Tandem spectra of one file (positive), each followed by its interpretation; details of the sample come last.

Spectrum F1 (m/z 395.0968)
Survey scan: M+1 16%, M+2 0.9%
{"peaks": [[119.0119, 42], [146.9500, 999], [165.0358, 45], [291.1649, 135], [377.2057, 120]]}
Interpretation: The ion is C18H19O10+. This scan alone may not settle the call. Some main peaks are unassigned, so the spectrum may be mixed. Elutes at 56.0 min. Collision energy 35.

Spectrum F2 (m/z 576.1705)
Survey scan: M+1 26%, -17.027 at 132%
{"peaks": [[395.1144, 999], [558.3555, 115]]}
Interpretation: Tentative composition C27H30NO13+. This ion alone may not settle the call. Estimated probability 0.67. Elutes at 57.1 min. Collision energy 35.
Annotated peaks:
- m/z 395.1144 C22H19O7+

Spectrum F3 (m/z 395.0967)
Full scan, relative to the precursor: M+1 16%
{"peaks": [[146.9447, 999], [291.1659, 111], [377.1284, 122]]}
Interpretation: The ion is C18H19O10+. This scan alone may not settle the call. Some main peaks are unassigned, so the spectrum may be mixed. Elutes at 57.4 min. Collision energy 35.

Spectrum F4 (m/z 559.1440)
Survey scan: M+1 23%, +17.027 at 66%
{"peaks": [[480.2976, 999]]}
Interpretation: Tentative composition C27H27O13+. This scan alone may not settle the call. Some main peaks are unassigned, so the spectrum may be mixed. Elutes at 57.1 min. Collision energy 35.

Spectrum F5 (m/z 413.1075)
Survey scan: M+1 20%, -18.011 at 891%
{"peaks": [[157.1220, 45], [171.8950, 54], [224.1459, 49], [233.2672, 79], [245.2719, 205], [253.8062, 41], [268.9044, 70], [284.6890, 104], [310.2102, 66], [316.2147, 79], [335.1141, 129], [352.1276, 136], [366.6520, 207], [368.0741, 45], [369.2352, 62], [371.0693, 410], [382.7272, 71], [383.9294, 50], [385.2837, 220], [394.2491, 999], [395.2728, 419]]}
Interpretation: Tentative composition C18H21O11+. This ion alone may not settle the call. Some main peaks are unassigned, so the spectrum may be mixed. Elutes at 55.8 min. Collision energy 35.

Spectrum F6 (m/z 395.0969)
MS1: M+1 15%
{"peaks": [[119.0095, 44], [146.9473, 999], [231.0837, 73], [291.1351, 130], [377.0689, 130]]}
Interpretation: The ion is C18H19O10+. This scan alone may not settle the call. Some main peaks are unassigned, so the spectrum may be mixed. Elutes at 56.7 min. Collision energy 35.

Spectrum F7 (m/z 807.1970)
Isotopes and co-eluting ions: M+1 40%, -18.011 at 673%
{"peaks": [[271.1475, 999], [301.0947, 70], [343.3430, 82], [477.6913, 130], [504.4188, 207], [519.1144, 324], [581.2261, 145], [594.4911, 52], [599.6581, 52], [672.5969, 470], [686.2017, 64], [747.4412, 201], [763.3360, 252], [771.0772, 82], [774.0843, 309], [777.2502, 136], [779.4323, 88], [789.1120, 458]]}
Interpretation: Tentative composition C36H39O21+. This ion alone may not settle the call. Some main peaks are unassigned, so the spectrum may be mixed. Elutes at 57.0 min. Collision energy 35.

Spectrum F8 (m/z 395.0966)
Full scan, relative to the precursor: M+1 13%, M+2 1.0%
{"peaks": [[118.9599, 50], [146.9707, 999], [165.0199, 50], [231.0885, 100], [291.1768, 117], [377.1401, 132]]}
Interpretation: The ion is C18H19O10+. This scan alone may not settle the call. Some main peaks are unassigned, so the spectrum may be mixed. Elutes at 57.0 min. Collision energy 35.

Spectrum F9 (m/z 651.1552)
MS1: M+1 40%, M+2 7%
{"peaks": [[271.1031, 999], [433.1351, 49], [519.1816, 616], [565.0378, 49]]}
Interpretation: The ion is C29H31O17+. This scan alone may not settle the call. Estimated probability 0.98. Elutes at 57.4 min. Collision energy 35.
Annotated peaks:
- m/z 271.1031 C9H19O9+
- m/z 433.1351 C18H25O12+

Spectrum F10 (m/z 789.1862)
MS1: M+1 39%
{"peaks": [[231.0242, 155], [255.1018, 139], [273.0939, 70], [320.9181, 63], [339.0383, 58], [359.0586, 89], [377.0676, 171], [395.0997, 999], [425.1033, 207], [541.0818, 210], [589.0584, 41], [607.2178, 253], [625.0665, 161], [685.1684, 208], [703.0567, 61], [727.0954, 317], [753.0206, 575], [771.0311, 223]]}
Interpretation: Tentative composition C36H37O20+. This scan alone may not settle the call. Elutes at 57.2 min. Collision energy 35.

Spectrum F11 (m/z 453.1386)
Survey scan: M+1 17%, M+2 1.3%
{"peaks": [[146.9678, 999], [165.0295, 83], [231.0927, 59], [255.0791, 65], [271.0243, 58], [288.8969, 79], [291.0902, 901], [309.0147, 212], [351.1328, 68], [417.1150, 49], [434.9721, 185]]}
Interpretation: The ion is C21H25O11+. This scan alone may not settle the call. Some main peaks are unassigned, so the spectrum may be mixed. Elutes at 56.6 min. Collision energy 35.

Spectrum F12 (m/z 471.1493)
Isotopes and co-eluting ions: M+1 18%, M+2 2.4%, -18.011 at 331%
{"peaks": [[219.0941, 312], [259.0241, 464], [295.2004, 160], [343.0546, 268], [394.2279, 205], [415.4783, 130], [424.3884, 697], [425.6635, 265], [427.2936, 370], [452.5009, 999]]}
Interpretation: Tentative composition C21H27O12+. This ion alone may not settle the call. Some main peaks are unassigned, so the spectrum may be mixed. Elutes at 56.7 min. Collision energy 35.

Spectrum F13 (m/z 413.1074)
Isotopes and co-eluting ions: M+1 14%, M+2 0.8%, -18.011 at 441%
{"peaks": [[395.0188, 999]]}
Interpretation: The ion is C18H21O11+. This ion alone may not settle the call. Some main peaks are unassigned, so the spectrum may be mixed. Elutes at 56.8 min. Collision energy 35.

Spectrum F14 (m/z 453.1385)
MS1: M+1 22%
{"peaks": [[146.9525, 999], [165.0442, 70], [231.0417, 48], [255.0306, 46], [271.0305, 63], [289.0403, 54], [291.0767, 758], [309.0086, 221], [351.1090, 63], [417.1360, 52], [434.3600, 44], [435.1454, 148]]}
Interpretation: The ion is C21H25O11+. This scan alone may not settle the call. Some main peaks are unassigned, so the spectrum may be mixed. Elutes at 55.9 min. Collision energy 35.

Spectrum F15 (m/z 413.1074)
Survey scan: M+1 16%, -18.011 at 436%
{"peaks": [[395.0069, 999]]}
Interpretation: Tentative composition C18H21O11+. This ion alone may not settle the call. Some main peaks are unassigned, so the spectrum may be mixed. Elutes at 57.2 min. Collision energy 35.

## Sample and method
Listed for the study as a whole: Petroselinum crispum, blank sample
Acquired on: LTQ-FT (Thermo Fisher Scientific)
Sample metadata: organism: Petroselinum crispum; treatment: greenhouse grown; tissue: shoot; cultivar: Paramount
Title: LC-MS analysis of parsley
